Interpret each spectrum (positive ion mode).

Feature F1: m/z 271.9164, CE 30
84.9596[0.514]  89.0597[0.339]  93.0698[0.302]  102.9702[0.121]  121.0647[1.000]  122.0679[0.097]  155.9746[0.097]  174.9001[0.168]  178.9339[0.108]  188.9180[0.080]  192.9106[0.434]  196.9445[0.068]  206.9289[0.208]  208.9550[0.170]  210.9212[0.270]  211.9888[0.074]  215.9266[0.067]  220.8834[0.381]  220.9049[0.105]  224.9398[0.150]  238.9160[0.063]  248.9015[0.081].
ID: Likely inorganic or metal-containing ion. Confidence 0.65.

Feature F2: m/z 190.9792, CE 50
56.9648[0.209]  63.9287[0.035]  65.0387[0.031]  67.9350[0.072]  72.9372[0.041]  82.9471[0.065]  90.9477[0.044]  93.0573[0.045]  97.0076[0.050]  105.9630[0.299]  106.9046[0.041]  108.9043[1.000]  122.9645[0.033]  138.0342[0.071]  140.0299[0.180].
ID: Likely inorganic or metal-containing ion. Confidence 0.65.

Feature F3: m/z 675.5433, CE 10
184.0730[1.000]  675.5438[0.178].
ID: [M+H]+ of SM 32:1;O2, C37H75N2O6P. Confidence 0.93.
Annotated peaks: 675.5438 precursor; 184.0730 C5H15NO4P+

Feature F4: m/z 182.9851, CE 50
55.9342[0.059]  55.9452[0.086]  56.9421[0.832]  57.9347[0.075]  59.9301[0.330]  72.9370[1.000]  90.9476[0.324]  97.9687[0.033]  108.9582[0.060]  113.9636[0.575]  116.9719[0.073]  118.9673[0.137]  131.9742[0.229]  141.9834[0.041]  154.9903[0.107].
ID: Likely inorganic or metal-containing ion. Confidence 0.80.

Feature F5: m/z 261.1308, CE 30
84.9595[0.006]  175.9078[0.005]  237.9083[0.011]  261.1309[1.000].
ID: Likely inorganic or metal-containing ion. A better scan would help confirm this. Confidence 0.78.

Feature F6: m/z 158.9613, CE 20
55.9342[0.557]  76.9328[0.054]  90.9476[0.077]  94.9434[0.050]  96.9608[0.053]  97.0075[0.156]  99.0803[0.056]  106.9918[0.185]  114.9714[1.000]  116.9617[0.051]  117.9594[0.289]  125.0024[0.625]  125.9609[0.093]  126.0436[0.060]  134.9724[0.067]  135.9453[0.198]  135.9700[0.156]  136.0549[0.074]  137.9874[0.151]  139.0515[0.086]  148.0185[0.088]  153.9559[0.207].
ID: Likely inorganic or metal-containing ion. Confidence 0.80.

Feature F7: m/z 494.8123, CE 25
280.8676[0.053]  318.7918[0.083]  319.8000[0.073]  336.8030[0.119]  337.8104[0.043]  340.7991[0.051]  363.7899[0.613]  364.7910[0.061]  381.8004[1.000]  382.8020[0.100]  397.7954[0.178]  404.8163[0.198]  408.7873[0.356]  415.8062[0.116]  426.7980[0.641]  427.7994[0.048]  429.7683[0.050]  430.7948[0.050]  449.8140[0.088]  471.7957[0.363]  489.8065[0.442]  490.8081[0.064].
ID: Likely inorganic or metal-containing ion. Confidence 0.80.

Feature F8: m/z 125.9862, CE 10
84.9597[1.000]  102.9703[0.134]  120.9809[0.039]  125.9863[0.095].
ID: Reads as calcium adduct ion (CaC3H4NO2+). Confidence 0.89.

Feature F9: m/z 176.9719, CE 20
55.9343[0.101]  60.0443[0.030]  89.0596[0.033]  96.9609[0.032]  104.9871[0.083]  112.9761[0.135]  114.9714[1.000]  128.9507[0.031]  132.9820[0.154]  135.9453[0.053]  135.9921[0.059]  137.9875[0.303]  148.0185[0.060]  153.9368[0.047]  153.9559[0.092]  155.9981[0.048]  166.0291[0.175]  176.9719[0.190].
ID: Likely inorganic or metal-containing ion. Confidence 0.80.

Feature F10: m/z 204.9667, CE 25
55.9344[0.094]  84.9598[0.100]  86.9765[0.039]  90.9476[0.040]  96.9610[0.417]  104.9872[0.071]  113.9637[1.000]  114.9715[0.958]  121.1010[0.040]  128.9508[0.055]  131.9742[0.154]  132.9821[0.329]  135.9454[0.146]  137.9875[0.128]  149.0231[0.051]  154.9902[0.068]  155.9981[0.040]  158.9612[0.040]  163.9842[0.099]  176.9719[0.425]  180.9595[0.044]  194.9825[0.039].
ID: Likely inorganic or metal-containing ion. Confidence 0.80.

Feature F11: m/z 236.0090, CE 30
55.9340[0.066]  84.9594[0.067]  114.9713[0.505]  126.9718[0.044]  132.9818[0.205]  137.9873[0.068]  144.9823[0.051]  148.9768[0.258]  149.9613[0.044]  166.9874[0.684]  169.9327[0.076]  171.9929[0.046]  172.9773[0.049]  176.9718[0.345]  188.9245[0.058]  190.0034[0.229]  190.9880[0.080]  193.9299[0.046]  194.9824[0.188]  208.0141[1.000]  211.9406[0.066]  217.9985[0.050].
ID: Likely inorganic or metal-containing ion. Confidence 0.65.

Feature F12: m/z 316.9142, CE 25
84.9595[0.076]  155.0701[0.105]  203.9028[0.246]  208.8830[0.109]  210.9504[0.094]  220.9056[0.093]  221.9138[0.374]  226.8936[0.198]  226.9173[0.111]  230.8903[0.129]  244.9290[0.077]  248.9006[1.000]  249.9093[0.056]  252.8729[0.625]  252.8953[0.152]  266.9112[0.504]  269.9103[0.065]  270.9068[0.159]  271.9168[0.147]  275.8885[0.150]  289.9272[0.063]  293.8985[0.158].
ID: Likely inorganic or metal-containing ion. Confidence 0.80.

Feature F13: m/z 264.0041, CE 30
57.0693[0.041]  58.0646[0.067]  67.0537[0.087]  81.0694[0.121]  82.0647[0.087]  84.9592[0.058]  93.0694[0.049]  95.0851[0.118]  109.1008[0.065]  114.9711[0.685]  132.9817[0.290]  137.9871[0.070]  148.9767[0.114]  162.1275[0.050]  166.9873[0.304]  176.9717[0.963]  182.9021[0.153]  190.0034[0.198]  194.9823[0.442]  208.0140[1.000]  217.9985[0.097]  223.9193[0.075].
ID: Likely inorganic or metal-containing ion. Confidence 0.80.

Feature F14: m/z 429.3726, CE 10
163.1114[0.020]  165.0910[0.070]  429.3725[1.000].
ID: The ion is C29H49O2+. Confidence 0.97.
Annotated peaks: 429.3725 precursor; 165.0910 C10H13O2+; 163.1114 C11H15O+
Chance of each structure for C29H48O2 [M+H]+: 0.29 CC(=CCCC(C)CCCC1(C)CCc2c(C)c(O)c(C)c(C)c2O1)CCCC(C)C; 0.04 C=C(C)C(CCC(C)CCCC(C)C)CCC1(C)CCc2c(C)c(O)c(C)c(C)c2O1; 0.03 Cc1c(C)c2c(c(C)c1O)CCC(C)(CCCC(C)CCCC(C)CCC1CC1C)O2; 0.64 not listed

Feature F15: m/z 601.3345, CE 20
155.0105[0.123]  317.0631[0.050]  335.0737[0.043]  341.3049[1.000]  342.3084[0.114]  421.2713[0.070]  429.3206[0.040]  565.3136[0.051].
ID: Probably LPI 18:0, C27H53O12P, as [M+H]+. Confidence 0.76.
Annotated peaks: 565.3136 C27H50O10P+ loss of 2 H2O; 429.3206 C24H45O6+; 421.2713 C21H42O6P+; 341.3049 C21H41O3+; 335.0737 C9H20O11P+; 317.0631 C9H18O10P+; 155.0105 C3H8O5P+

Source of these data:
Species named by the depositors: Homo sapiens
Project: Recurrent unidentified spectra of human plasma (consensus spectra)
